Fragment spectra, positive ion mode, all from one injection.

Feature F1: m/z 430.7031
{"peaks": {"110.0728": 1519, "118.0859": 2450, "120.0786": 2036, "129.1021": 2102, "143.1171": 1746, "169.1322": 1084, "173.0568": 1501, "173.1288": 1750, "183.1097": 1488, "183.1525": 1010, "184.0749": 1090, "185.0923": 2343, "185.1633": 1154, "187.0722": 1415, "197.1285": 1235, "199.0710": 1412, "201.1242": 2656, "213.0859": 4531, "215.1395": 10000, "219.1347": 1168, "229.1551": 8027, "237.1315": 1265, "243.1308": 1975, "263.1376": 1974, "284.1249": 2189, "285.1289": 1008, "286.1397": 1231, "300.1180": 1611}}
Small ions: 118.0859 C5H12NO2+. Elutes at 2.8 min.

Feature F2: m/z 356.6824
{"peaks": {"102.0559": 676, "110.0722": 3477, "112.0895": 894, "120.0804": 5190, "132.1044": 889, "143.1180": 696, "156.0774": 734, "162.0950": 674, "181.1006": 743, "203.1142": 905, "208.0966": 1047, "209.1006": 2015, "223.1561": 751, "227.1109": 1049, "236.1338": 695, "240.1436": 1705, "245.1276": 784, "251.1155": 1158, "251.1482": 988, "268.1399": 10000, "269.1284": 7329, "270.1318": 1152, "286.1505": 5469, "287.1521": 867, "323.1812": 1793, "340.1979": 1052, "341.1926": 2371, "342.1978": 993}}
Small ions: 120.0804 C8H10N+, 102.0559 C4H8NO2+. Commonly read as 120.0804 (phenylalanine immonium), though other structures fit. Elutes at 2.8 min.

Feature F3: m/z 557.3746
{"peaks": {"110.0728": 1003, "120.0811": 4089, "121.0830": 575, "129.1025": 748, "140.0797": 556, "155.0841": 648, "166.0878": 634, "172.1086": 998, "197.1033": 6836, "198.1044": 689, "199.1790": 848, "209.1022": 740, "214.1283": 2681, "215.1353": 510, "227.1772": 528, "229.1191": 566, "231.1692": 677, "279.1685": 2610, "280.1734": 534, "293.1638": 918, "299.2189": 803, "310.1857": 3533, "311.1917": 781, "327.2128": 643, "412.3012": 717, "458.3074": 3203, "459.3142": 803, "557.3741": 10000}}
Small ions: 120.0811 C8H10N+. Commonly read as 120.0811 (phenylalanine immonium), though other structures fit. Elutes at 2.9 min.

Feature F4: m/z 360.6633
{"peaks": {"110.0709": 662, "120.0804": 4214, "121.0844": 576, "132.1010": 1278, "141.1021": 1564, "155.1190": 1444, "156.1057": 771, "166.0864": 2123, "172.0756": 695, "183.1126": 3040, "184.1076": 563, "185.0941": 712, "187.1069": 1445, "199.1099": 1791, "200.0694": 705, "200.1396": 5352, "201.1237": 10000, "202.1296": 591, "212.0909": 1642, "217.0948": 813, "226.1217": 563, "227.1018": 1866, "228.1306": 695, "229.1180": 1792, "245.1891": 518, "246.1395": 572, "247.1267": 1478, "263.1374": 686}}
Small ions: 155.1190 C8H15N2O+, 120.0804 C8H10N+. Commonly read as 120.0804 (phenylalanine immonium), though other structures fit. Elutes at 2.9 min.

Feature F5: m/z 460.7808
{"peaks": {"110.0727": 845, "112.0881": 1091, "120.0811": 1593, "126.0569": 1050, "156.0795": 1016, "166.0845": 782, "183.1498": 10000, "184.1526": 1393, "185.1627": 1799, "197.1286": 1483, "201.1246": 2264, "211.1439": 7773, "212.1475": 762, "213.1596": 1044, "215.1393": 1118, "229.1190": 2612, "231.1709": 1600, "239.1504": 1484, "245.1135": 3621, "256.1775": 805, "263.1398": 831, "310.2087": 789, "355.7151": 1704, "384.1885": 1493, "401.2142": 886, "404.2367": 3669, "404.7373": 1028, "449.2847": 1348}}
Small ions: 120.0811 C8H10N+. Commonly read as 120.0811 (phenylalanine immonium), though other structures fit. Elutes at 3.1 min.

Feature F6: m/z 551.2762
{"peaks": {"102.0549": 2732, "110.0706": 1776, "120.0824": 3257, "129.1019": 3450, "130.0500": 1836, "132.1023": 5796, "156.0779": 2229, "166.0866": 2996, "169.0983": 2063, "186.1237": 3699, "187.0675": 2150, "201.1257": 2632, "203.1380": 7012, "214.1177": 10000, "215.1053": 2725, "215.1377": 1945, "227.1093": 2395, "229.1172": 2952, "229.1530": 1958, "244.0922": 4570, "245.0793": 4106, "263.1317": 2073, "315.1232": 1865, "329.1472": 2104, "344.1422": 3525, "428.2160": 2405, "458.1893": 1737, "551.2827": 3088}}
Tentative composition C25H39N6O8+. This spectrum alone may not be enough to confirm it. Estimated probability 0.53. Elutes at 3.2 min.
Peak assignments: m/z 551.2827 precursor | m/z 458.1893 C23H28N3O7+ (loss of C2H11N3O) | m/z 344.1422 C14H22N3O7+ | m/z 244.0922 C9H14N3O5+ | m/z 229.1172 C10H17N2O4+ | m/z 215.1377 C10H19N2O3+ | m/z 214.1177 C9H16N3O3+ | m/z 203.1380 C9H19N2O3+ | m/z 186.1237 C8H16N3O2+ | m/z 169.0983 C8H13N2O2+ | m/z 166.0866 C9H12NO2+ | m/z 132.1023 C6H14NO2+ | m/z 130.0500 C5H8NO3+ | m/z 129.1019 C6H13N2O+ | m/z 110.0706 C5H8N3+ | m/z 102.0549 C4H8NO2+
Chance of each structure for C25H38N6O8 [M+H]+: CC(C)CC(N)C(=O)NC(CCC(N)=O)C(=O)NCC(=O)NC(Cc1ccccc1)C(=O)NC(CO)C(=O)O (in silico) (0.10) | none of these (0.90)

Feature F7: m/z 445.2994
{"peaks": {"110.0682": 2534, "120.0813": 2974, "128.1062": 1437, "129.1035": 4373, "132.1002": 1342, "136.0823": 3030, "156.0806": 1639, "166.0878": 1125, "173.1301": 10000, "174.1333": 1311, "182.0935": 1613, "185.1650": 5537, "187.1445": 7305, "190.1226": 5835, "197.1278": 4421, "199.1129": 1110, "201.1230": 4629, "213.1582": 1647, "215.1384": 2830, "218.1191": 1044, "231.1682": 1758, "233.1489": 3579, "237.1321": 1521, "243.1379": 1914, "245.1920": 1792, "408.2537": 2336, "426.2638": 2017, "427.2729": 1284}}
Small ions: 156.0806 C11H10N+, 120.0813 C8H10N+. Commonly read as 120.0813 (phenylalanine immonium), though other structures fit. Elutes at 3.2 min.

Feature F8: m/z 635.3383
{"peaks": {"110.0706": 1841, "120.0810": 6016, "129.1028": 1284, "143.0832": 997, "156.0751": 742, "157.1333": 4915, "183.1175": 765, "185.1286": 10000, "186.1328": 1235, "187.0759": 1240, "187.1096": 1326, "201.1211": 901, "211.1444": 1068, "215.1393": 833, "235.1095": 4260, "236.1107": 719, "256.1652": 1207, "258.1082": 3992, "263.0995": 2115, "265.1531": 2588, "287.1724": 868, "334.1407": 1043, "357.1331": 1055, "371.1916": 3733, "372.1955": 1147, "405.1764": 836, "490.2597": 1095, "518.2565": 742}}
Small ions: 129.1028 C6H13N2O+, 120.0810 C8H10N+. Commonly read as 120.0810 (phenylalanine immonium), though other structures fit. Elutes at 3.3 min.

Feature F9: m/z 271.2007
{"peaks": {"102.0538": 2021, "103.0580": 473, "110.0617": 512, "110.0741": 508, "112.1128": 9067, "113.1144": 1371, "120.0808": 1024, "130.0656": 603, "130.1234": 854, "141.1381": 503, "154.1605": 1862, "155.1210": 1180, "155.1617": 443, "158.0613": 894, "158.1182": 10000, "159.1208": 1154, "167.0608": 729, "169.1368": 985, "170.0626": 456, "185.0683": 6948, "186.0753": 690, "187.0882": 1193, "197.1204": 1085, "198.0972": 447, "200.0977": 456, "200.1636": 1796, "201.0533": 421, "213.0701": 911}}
Small ions: 158.1182 C8H16NO2+, 141.1381 C8H17N2+, 130.1234 C7H16NO+, 112.1128 C7H14N+, 102.0538 C4H8NO2+. Elutes at 3.3 min.

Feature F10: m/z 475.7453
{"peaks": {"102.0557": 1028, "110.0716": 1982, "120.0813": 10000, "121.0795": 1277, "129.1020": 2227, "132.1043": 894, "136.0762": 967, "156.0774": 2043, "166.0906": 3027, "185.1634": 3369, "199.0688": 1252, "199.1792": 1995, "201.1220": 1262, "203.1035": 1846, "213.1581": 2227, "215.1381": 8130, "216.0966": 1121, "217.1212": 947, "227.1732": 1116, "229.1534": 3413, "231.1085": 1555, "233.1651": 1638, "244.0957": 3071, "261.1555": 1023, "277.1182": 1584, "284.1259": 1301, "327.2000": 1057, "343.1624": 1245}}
Small ions: 136.0762 C8H10NO+, 120.0813 C8H10N+, 102.0557 C4H8NO2+. Commonly read as 120.0813 (phenylalanine immonium), though other structures fit. Elutes at 3.3 min.

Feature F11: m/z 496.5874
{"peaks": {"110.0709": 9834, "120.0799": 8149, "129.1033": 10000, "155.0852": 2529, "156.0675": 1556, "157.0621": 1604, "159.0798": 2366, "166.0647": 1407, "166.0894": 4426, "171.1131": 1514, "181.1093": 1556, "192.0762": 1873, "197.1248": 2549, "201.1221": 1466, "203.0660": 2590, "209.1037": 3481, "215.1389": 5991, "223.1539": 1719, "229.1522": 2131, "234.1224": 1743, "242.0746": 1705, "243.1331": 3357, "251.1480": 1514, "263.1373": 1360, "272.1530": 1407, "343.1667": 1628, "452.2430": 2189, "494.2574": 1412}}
Small ions: 155.0852 C12H11+, 129.1033 C6H13N2O+. Elutes at 3.3 min.

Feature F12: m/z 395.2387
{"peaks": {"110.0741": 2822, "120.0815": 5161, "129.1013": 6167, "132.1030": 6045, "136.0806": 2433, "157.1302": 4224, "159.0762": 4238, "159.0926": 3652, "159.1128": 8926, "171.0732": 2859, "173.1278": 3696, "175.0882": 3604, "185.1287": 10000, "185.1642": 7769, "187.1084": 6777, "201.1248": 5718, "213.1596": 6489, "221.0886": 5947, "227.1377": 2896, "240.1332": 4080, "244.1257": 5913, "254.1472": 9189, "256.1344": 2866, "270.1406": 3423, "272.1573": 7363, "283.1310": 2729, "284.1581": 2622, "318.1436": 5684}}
Small ions: 132.1030 C6H14NO2+, 120.0815 C8H10N+. Commonly read as 120.0815 (phenylalanine immonium), though other structures fit. Elutes at 3.4 min.

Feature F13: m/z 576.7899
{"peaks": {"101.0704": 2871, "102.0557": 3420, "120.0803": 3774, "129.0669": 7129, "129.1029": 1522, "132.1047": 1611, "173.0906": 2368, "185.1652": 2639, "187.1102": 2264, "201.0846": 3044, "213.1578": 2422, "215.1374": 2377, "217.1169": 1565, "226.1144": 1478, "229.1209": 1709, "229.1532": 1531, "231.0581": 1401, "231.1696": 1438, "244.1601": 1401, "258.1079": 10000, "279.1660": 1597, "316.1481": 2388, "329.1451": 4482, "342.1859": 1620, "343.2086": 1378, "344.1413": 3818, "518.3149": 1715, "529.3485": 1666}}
Small ions: 129.1029 C6H13N2O+, 120.0803 C8H10N+, 102.0557 C4H8NO2+, 101.0704 C4H9N2O+. Commonly read as 120.0803 (phenylalanine immonium), though other structures fit. Elutes at 3.4 min.

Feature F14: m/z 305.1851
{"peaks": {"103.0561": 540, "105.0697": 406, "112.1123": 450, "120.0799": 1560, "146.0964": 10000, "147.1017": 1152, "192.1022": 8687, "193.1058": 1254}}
Likely formula C17H24N2O3 ([M+H]+, ion C17H25N2O3+). Class: Carboxylic acids and derivatives. Estimated probability 0.74. Elutes at 3.4 min.
Peak assignments: m/z 192.1022 C11H14NO2+ (loss of C6H11NO) | m/z 146.0964 C10H12N+ (loss of C7H13NO3) | m/z 120.0799 C8H10N+ (loss of C9H15NO3) | m/z 112.1123 C7H14N+ (loss of C10H11NO3) | m/z 105.0697 C8H9+

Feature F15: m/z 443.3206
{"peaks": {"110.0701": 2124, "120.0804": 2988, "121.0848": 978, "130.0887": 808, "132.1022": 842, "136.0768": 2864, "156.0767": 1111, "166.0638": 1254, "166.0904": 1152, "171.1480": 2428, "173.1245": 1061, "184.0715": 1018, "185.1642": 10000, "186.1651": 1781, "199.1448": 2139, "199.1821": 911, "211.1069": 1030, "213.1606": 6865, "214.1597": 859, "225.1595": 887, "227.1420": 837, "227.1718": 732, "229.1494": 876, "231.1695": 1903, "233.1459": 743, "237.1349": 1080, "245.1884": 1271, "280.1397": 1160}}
Likely formula C22H42N4O5 ([M+H]+, ion C22H43N4O5+). This scan alone may not settle the call. Estimated probability 0.73. Elutes at 3.4 min.
Peak assignments: m/z 237.1349 C11H17N4O2+ | m/z 231.1695 C11H23N2O3+ | m/z 227.1420 C16H19O+ | m/z 225.1595 C12H21N2O2+ | m/z 214.1597 C15H20N+ | m/z 213.1606 C11H21N2O2+ | m/z 211.1069 C10H15N2O3+ | m/z 199.1448 C10H19N2O2+ | m/z 185.1642 C10H21N2O+ | m/z 184.0715 C7H10N3O3+ | m/z 171.1480 C9H19N2O+ | m/z 166.0638 C12H8N+ | m/z 156.0767 C6H10N3O2+ | m/z 136.0768 C8H10NO+ | m/z 132.1022 C6H14NO2+ | m/z 120.0804 C8H10N+ | m/z 110.0701 C5H8N3+

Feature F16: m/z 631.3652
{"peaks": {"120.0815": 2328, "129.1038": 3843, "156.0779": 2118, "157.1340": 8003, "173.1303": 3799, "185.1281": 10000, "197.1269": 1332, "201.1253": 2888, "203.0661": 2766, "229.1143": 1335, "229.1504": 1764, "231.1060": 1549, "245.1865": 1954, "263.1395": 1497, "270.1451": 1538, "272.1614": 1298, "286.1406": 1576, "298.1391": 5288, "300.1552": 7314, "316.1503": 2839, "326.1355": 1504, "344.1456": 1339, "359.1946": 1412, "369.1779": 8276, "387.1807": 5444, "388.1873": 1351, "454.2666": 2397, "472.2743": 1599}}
Small ions: 120.0815 C8H10N+. Commonly read as 120.0815 (phenylalanine immonium), though other structures fit. Elutes at 3.4 min.

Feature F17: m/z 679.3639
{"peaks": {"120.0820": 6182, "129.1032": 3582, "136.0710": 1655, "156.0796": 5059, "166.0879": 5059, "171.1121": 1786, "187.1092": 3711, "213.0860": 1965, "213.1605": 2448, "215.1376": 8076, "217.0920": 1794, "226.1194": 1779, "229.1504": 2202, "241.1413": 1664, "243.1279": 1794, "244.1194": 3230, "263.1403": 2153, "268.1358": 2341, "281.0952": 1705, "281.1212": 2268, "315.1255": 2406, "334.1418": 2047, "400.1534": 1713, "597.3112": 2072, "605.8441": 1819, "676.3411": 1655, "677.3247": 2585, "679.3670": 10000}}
Small ions: 129.1032 C6H13N2O+. Elutes at 3.6 min.

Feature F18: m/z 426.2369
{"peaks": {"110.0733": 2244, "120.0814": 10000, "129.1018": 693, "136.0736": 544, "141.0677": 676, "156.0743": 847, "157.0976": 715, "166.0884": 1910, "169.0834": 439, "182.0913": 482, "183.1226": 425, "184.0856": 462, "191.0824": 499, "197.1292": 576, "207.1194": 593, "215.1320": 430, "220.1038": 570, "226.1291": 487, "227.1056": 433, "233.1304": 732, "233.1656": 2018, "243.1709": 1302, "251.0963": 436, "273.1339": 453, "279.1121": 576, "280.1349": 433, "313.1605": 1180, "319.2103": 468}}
Tentative composition C24H32N3O4+. Estimated probability 0.61. Elutes at 3.6 min.
Peak assignments: m/z 313.1605 C23H21O+ (loss of CH11N3O3) | m/z 280.1349 C18H18NO2+ (loss of C6H14N2O2) | m/z 279.1121 C17H15N2O2+ (loss of C7H17NO2) | m/z 243.1709 C12H23N2O3+ (loss of C12H9NO) | m/z 233.1656 C14H21N2O+ (loss of C10H11NO3) | m/z 233.1304 C18H17+ (loss of C6H15N3O4) | m/z 227.1056 C15H15O2+ (loss of C9H17N3O2) | m/z 197.1292 C10H17N2O2+ | m/z 191.0824 C10H11N2O2+ | m/z 184.0856 C11H10N3+ | m/z 182.0913 C8H12N3O2+ | m/z 157.0976 C7H13N2O2+ | m/z 129.1018 C6H13N2O+ | m/z 120.0814 C8H10N+
Chance of each structure for C24H31N3O4 [M+H]+: Phe-Leu-Phe, CC(C)CC(NC(=O)C(N)Cc1ccccc1)C(=O)NC(Cc1ccccc1)C(=O)O (0.23) | Leu-Phe-Phe, CC(C)CC(N)C(=O)NC(Cc1ccccc1)C(=O)NC(Cc1ccccc1)C(=O)O (0.18) | Ile-Phe-Phe, CCC(C)C(N)C(=O)NC(Cc1ccccc1)C(=O)NC(Cc1ccccc1)C(=O)O (0.06) | Phe-Phe-Leu, CC(C)CC(NC(=O)C(Cc1ccccc1)NC(=O)C(N)Cc1ccccc1)C(=O)O (0.04) | Phe-Ile-Phe, CCC(C)C(NC(=O)C(N)Cc1ccccc1)C(=O)NC(Cc1ccccc1)C(=O)O (0.04) | none of these (0.45)

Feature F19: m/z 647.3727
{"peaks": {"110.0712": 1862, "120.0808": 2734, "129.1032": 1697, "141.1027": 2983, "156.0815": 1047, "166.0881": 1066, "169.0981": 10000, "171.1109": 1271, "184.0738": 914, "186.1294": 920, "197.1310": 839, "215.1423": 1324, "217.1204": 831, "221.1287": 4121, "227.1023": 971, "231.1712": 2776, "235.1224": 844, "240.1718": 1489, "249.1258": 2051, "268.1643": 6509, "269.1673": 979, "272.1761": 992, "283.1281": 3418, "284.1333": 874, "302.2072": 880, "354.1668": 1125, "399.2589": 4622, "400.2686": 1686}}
Small ions: 156.0815 C11H10N+, 129.1032 C6H13N2O+, 120.0808 C8H10N+. Commonly read as 120.0808 (phenylalanine immonium), though other structures fit. Elutes at 3.6 min.

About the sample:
Source given for the study: animalia
Instrument: maXis
Preparation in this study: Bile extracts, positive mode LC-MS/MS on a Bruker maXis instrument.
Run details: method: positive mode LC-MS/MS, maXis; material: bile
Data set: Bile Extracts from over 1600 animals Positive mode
